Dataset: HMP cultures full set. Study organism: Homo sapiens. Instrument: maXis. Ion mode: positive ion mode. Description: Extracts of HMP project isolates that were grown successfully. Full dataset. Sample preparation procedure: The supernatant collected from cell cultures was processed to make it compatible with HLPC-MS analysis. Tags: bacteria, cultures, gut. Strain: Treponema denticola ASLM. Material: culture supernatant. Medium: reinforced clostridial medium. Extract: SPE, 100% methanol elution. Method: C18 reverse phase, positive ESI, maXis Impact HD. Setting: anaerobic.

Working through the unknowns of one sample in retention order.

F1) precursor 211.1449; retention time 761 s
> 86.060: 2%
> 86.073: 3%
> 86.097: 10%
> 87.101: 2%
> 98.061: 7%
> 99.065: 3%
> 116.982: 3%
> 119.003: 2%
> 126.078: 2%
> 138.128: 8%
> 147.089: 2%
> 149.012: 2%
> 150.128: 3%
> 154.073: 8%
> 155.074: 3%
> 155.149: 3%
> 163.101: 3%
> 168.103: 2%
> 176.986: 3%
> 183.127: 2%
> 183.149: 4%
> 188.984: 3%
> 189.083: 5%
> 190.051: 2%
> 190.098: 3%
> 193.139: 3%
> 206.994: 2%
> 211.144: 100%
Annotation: Tentatively Cyclo(proline-leucine), CC(C)CC1NC(=O)C2CCCN2C1=O or a related isomer (C11H18N2O2, [M+H]+).

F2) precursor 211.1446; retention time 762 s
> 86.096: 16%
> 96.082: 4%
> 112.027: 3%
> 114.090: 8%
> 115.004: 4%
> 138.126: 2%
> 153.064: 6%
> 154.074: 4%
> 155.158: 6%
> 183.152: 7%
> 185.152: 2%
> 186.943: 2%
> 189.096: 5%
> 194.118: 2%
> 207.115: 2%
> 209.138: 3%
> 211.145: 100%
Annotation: Tentatively Cyclo(proline-leucine), CC(C)CC1NC(=O)C2CCCN2C1=O or a related isomer (C11H18N2O2, [M+H]+).

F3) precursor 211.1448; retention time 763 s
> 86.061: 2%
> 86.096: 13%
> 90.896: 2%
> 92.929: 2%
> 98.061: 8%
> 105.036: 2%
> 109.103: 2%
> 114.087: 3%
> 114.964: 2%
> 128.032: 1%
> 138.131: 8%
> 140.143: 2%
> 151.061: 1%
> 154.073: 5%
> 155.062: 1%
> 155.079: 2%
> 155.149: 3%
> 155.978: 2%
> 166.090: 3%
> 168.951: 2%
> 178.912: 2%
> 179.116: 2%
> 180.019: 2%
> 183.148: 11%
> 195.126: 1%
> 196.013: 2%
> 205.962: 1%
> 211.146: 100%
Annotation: Tentatively Cyclo(proline-leucine), CC(C)CC1NC(=O)C2CCCN2C1=O or a related isomer (C11H18N2O2, [M+H]+).

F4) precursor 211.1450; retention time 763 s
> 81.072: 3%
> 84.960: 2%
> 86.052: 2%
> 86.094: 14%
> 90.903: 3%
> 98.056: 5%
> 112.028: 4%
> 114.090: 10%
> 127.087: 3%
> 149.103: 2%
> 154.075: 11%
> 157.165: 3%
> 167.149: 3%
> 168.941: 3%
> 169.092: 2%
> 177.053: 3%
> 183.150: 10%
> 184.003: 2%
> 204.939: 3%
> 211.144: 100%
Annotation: The ion is C11H19N2O2+.

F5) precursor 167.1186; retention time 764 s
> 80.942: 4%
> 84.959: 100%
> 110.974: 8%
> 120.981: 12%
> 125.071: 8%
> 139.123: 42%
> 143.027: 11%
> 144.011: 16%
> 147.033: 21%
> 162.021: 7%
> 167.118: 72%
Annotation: Tentative composition C9H15N2O+. A better scan would help confirm this. Some main peaks are unassigned, so the spectrum may be mixed.

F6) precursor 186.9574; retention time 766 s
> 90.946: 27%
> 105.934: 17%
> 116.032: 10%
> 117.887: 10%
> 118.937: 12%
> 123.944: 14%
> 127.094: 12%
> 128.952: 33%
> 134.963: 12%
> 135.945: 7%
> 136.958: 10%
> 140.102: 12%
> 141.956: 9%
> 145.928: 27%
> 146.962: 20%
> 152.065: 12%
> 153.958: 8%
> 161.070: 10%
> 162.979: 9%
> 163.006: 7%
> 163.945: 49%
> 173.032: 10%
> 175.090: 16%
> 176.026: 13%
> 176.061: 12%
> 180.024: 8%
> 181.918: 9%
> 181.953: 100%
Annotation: Reads as inorganic or metal-containing ion. A better scan would help confirm this.

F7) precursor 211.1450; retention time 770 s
> 86.094: 4%
> 98.059: 9% C5H8NO+
> 111.971: 2%
> 113.994: 2%
> 114.091: 1% C6H12NO+
> 126.056: 1% C6H8NO2+
> 138.128: 4% C9H16N+
> 143.995: 4%
> 154.073: 3% C7H10N2O2+•
> 156.155: 1%
> 159.019: 2%
> 162.007: 1%
> 164.041: 1%
> 167.154: 2% C10H19N2+
> 176.982: 2%
> 183.149: 10% C10H19N2O+
> 186.967: 2%
> 206.031: 2%
> 211.145: 100% C11H19N2O2+ (precursor)
Annotation: Tentatively Cyclo(proline-leucine), CC(C)CC1NC(=O)C2CCCN2C1=O or a related isomer (C11H18N2O2, [M+H]+).
Possible structures for C11H18N2O2 [M+H]+ (probability): Cyclo(proline-leucine), CC(C)CC1NC(=O)C2CCCN2C1=O, p=39% | CCCCC1NC(=O)C2CCCN2C1=O, p=5% | something else, p=56%

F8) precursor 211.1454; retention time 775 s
> 86.059: 2%
> 86.097: 20% C5H12N+
> 97.934: 2%
> 98.064: 1%
> 111.040: 2%
> 124.114: 2%
> 125.030: 2%
> 125.063: 2%
> 127.086: 3% C6H11N2O+
> 138.055: 2% C7H8NO2+
> 138.130: 2%
> 139.131: 2%
> 154.084: 4%
> 155.078: 2%
> 156.160: 3%
> 166.122: 2% C10H16NO+
> 183.150: 9% C10H19N2O+
> 187.963: 2%
> 193.093: 2%
> 196.102: 3%
> 211.145: 100% C11H19N2O2+ (precursor)
Annotation: Tentative composition C11H19N2O2+.
Possible structures for C11H18N2O2 [M+H]+ (probability): Cyclo(proline-leucine), CC(C)CC1NC(=O)C2CCCN2C1=O, p=13% | something else, p=87%

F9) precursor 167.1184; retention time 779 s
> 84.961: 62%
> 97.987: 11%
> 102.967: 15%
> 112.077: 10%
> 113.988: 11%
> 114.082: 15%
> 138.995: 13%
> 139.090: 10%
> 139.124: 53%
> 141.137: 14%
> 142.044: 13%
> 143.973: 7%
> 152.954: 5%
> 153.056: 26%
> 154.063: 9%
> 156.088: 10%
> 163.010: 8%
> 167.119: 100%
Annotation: Tentative composition C9H15N2O+. A better scan would help confirm this. Some main peaks are unassigned, so the spectrum may be mixed.

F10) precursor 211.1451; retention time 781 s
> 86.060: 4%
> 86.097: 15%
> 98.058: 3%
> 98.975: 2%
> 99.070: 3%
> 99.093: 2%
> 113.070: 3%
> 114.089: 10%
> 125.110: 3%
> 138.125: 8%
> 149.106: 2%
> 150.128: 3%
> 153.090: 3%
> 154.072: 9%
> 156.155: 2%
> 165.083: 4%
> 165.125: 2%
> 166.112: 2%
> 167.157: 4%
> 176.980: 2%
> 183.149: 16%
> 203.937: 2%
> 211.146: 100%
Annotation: Tentatively Cyclo(proline-leucine), CC(C)CC1NC(=O)C2CCCN2C1=O or a related isomer (C11H18N2O2, [M+H]+).
